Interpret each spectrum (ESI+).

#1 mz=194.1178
strong (>30%): 194.118 [precursor] 135.044 [C8H7O2+ (loss of C3H9N)]
medium (5-30%): 58.066 [C3H8N+ (loss of C8H8O2)]
weak (<5%): 112.967 107.049 [C7H7O+ (loss of C4H9NO)] 148.977
Annotation: Tentatively (4-carboxyphenyl)methyl-trimethylazanium, C[N+](C)(C)Cc1ccc(C(=O)O)cc1 (C11H16NO2, [M]+). Retention time: 7.6 min.
Possible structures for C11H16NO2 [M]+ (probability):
  (4-carboxyphenyl)methyl-trimethylazanium, C[N+](C)(C)Cc1ccc(C(=O)O)cc1 (57%)
  (3-carboxyphenyl)methyl-trimethylazanium, C[N+](C)(C)Cc1cccc(C(=O)O)c1 (6%)
  other (37%)

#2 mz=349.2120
strong (>30%): 349.212 [precursor]
medium (5-30%): 59.050 [C3H7O+]
weak (<5%): 290.043 52.983
Annotation: Ion C19H29N2O4+, likely [M+H]+ of C19H28N2O4; structure open. Retention time: 7.7 min.

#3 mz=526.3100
strong (>30%): 184.074 [C5H15NO4P+] 104.107 [C5H14NO+] 341.306 [C21H41O3+ (loss of C3H8NO6P)] 185.078
medium (5-30%): 88.040 [C3H6NO2+] 155.011 [C3H8O5P+] 106.050 [C3H8NO3+] 105.111 86.096 [C5H12N+] 133.086 [C6H13O3+]
Annotation: A weak lead: LPS 18:0, C24H48NO9P, [M+H]+. Retention time: 7.7 min.

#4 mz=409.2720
strong (>30%): 169.026 [C4H10O5P+] 113.000 [CH6O4P+]
medium (5-30%): 97.102 [C7H13+] 69.070 [C5H9+] 57.070 [C4H9+] 83.086 [C6H11+] 57.034 [C3H5O+]
Annotation: Ion C20H42O6P+, likely [M+H]+ of C20H41O6P; structure open. Retention time: 7.9 min.
Possible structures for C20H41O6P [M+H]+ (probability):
  CCCCCCCCCCCCCCCC1OCC(COP(=O)(O)OC)O1 (in silico) (19%)
  other (81%)

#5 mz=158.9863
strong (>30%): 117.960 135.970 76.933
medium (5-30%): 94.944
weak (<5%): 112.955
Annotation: Likely inorganic or metal-containing ion. Retention time: 7.9 min.

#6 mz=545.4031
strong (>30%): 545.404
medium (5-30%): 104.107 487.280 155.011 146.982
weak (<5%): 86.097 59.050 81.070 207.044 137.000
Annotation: By mass alone: 104.107 C5H14NO+, 86.097 C5H12N+, 81.070 C6H9+, 59.050 C3H7O+. Possible markers: 104.107 (choline). Retention time: 7.7 min.

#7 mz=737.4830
strong (>30%): 737.486 [precursor]
medium (5-30%): 59.050 [C3H7O+] 493.360 447.356 640.434 380.283 [C25H36N2O+•] 610.990 731.782 641.431 427.287 [C27H39O4+]
Annotation: Ion C40H66N4NaO7+, likely [M+Na]+ of C40H66N4O7; structure open. This ion alone may not settle the call. Retention time: 7.8 min.

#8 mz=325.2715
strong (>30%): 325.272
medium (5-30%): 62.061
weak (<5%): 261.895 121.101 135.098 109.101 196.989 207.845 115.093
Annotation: By mass alone: 121.101 C9H13+, 109.101 C8H13+, 62.061 C2H8NO+. Retention time: 7.7 min.

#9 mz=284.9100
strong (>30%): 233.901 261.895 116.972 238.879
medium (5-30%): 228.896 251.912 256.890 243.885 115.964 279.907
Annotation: Likely inorganic or metal-containing ion. Retention time: 7.6 min.

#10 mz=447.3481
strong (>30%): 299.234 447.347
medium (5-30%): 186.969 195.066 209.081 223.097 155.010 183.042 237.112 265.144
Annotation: Best ion formula, uncertain: C28H47O4+. This scan alone may not settle the call. Retention time: 7.7 min.

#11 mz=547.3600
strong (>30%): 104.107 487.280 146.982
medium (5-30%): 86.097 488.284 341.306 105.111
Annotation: By mass alone: 104.107 C5H14NO+, 86.097 C5H12N+. Possible markers: 104.107 (choline). Retention time: 7.7 min.

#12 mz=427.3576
strong (>30%): 165.091 [C10H13O2+] 69.070 [C5H9+]
medium (5-30%): 205.123 [C13H17O2+] 83.086 [C6H11+] 191.108 [C12H15O2+] 177.092 [C11H13O2+] 120.081 81.070 [C6H9+] 95.086 [C7H11+] 97.101 [C7H13+]
Annotation: Ion C29H47O2+, likely [M+H]+ of C29H46O2; structure open. Retention time: 7.9 min.
Possible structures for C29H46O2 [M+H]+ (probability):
  CC(C)=CCCC(C)=CCCC(C)CCCC1(C)CCc2c(C)c(O)c(C)c(C)c2O1 (49%)
  other (51%)

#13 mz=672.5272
strong (>30%): 89.060 [C4H9O2+] 133.086 [C6H13O3+]
medium (5-30%): 59.050 [C3H7O+] 177.112 [C8H17O4+] 87.044 [C4H7O2+] 563.241 117.055 [C5H9O3+] 354.035 308.126
Annotation: [M+NH4]+ of C34H70O11; a weak lead is CCCCCCCCCCCCCCOCCOCCOCCOCCOCCOCCOCCOCCOCCOCCO or something close to it. Retention time: 7.6 min.
Possible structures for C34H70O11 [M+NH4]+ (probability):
  CCCCCCCCCCCCCCOCCOCCOCCOCCOCCOCCOCCOCCOCCOCCO (53%)
  other (47%)

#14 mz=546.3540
strong (>30%): 104.107 [C5H14NO+] 487.280 [C23H45NaO7P+ (loss of C3H9N)]
medium (5-30%): 86.097 [C5H12N+] 146.982 [C2H5NaO4P+] 341.305 [C21H41O3+] 546.349 [precursor] 488.286
Annotation: Ion C26H54NNaO7P+, likely [M+Na]+ of C26H54NO7P; structure open. Retention time: 7.7 min.

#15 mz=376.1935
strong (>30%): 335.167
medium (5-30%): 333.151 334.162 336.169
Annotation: Ranked ion formulas (unconfirmed): C21H30NO3S+, score 0.24; C15H31NNaO8+, score 0.16. Retention time: 7.8 min.

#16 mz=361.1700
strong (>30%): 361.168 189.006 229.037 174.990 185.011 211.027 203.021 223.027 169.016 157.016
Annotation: Likely nickel adduct ion: NiC17H35O2S+. Retention time: 7.7 min.

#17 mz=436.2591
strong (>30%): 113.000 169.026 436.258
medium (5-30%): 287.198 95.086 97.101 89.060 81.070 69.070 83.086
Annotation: By mass alone: 97.101 C7H13+, 95.086 C7H11+, 89.060 C4H9O2+, 83.086 C6H11+, 81.070 C6H9+, 69.070 C5H9+. Retention time: 7.7 min.

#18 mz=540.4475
strong (>30%): 89.060 133.086
medium (5-30%): 327.202 [C14H31O8+] 177.112
Annotation: [M+NH4]+ of C28H58O8; a weak lead is CCCCCCCCCCCCCCOCCOCCOCCOCCOCCOCCOCCO or something close to it. Retention time: 7.6 min.
Possible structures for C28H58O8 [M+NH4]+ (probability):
  CCCCCCCCCCCCCCOCCOCCOCCOCCOCCOCCOCCO (61%)
  other (39%)

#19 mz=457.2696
strong (>30%): 457.271 [precursor]
medium (5-30%): 165.091 [C10H13O2+] 191.008 [C4H9NaO5P+] 134.982 [CH5NaO4P+] 363.285
weak (<5%): 95.086 [C7H11+] 85.028 [C4H5O2+] 81.070 [C6H9+] 425.246 164.084 [C10H12O2+•]
Annotation: Ion C22H43NaO6P+, likely [M+Na]+ of C22H43O6P; structure open. Retention time: 7.8 min.
Possible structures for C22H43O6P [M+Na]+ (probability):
  CCCCCCCCCCCCCCCCCC(=O)OCC1COP(=O)(OC)O1 (in silico) (10%)
  CCCCCCCCC=CCCCCCCCC1OCC(COP(=O)(O)OC)O1 (in silico) (5%)
  other (85%)

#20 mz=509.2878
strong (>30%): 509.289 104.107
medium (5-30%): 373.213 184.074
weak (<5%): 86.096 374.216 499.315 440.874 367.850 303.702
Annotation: By mass alone: 104.107 C5H14NO+, 86.096 C5H12N+. Possible markers: 104.107 (choline). Retention time: 7.6 min.

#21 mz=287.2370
strong (>30%): 287.237 [precursor] 269.226 [C20H29+ (loss of H2O)] 131.086 [C10H11+ (loss of C10H20O)]
medium (5-30%): 105.070 [C8H9+ (loss of C12H22O)] 157.102 [C12H13+ (loss of C8H18O)] 145.101 [C11H13+ (loss of C9H18O)] 117.070 [C9H9+ (loss of C11H22O)] 171.117 [C13H15+ (loss of C7H16O)] 161.096 [C11H13O+ (loss of C9H18)] 185.133 [C14H17+ (loss of C6H14O)]
Annotation: Ion C20H31O+, likely [M+H-H2O]+ of C20H32O2; structure open. Retention time: 7.7 min.

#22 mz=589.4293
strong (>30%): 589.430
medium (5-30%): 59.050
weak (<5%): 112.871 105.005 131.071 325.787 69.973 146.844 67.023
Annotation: Composition C30H62NaO9+; not identified further. This ion alone may not settle the call. Retention time: 7.6 min.

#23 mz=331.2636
strong (>30%): 331.264 [precursor]
medium (5-30%): 81.070 [C6H9+] 133.101 [C10H13+ (loss of C12H22O2)] 109.101 [C8H13+] 175.149 [C13H19+ (loss of C9H16O2)] 161.133 [C12H17+ (loss of C10H18O2)] 119.086 [C9H11+] 121.101 [C9H13+] 147.117 [C11H15+ (loss of C11H20O2)] 95.086 [C7H11+]
Annotation: A weak lead: FA 22:4;O, C22H36O3, [M+H-H2O]+. Retention time: 7.8 min.

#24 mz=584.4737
strong (>30%): 89.060 [C4H9O2+] 133.086 [C6H13O3+]
medium (5-30%): 177.113 [C8H17O4+] 371.226 [C16H35O9+]
weak (<5%): 307.078
Annotation: [M+NH4]+ of C30H62O9; a weak lead is CCCCCCCCCCCCCCOCCOCCOCCOCCOCCOCCOCCOCCO or something close to it. Retention time: 7.6 min.
Possible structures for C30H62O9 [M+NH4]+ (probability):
  CCCCCCCCCCCCCCOCCOCCOCCOCCOCCOCCOCCOCCO (59%)
  other (41%)

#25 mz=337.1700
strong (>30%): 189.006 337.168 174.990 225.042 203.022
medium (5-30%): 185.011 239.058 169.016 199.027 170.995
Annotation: Likely nickel adduct ion: NiC15H35O2S+. Retention time: 7.8 min.

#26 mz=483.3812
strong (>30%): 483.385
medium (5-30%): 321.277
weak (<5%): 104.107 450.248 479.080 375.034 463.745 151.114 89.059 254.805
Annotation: By mass alone: 104.107 C5H14NO+, 89.059 C4H9O2+. Possible markers: 104.107 (choline), 89.059 (polyethylene glycol unit). Retention time: 7.8 min.

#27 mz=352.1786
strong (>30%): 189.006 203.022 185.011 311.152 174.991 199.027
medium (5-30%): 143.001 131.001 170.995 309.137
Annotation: Likely metal adduct ion. Retention time: 7.6 min.

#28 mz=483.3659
strong (>30%): 483.367 [precursor] 115.037 [C3H8NaO3+]
medium (5-30%): 104.107 341.306 [C21H41O3+ (loss of C5H11NaO3)] 89.060
weak (<5%): 232.890 342.308 89.885 92.967 50.993
Annotation: Ion C26H52NaO6+, likely [M+Na]+ of C26H52O6; structure open. This scan alone may not settle the call. Retention time: 7.6 min.

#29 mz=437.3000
strong (>30%): 113.000 [CH6O4P+]
medium (5-30%): 83.086 [C6H11+] 69.070 [C5H9+] 97.101 [C7H13+] 266.285 75.044 [C3H7O2+] 169.026 [C4H10O5P+] 95.086 [C7H11+] 81.070 [C6H9+] 111.117 [C8H15+]
Annotation: Ion C22H46O6P+, likely [M+H]+ of C22H45O6P; structure open. Retention time: 7.6 min.
Possible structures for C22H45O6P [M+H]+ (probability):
  CCCCCCCCC=CCCCCCCCCOCC(O)COP(=O)(O)OC (in silico) (18%)
  other (82%)

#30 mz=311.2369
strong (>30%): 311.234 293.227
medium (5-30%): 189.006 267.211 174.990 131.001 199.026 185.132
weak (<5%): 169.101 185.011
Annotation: Precursor loses H2O to 293.227. By mass alone: 169.101 C13H13+. Retention time: 7.6 min.

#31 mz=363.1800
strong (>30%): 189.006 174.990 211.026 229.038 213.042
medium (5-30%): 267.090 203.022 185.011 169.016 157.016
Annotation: Likely metal adduct ion. Retention time: 8.0 min.

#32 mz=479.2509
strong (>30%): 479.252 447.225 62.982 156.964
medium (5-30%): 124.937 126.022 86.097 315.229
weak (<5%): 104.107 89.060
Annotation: Precursor loses CH4O to 447.225. By mass alone: 104.107 C5H14NO+, 89.060 C4H9O2+, 86.097 C5H12N+. Retention time: 7.8 min.

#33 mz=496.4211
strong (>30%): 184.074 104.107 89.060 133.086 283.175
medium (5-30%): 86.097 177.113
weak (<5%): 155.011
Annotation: By mass alone: 133.086 C6H13O3+, 104.107 C5H14NO+, 89.060 C4H9O2+, 86.097 C5H12N+. Possible markers: 133.086 (polyethylene glycol unit), 104.107 (choline), 89.060 (polyethylene glycol unit). Retention time: 7.7 min.

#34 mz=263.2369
strong (>30%): 263.237 [precursor] 95.086 [C7H11+ (loss of C11H20O)] 81.070 [C6H9+ (loss of C12H22O)] 245.227 [C18H29+ (loss of H2O)] 109.101 [C8H13+ (loss of C10H18O)] 67.055 [C5H7+ (loss of C13H24O)]
medium (5-30%): 123.117 [C9H15+ (loss of C9H16O)] 121.101 [C9H13+ (loss of C9H18O)] 93.070 [C7H9+ (loss of C11H22O)] 147.117 [C11H15+ (loss of C7H16O)]
Annotation: Composition C18H31O+; not identified further. Retention time: 7.8 min.

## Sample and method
Species: Mus musculus
Instrument: Q Exactive
Sample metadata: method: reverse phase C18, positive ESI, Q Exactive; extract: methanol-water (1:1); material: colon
Title: ABX 3D Mouse Plates 1-16
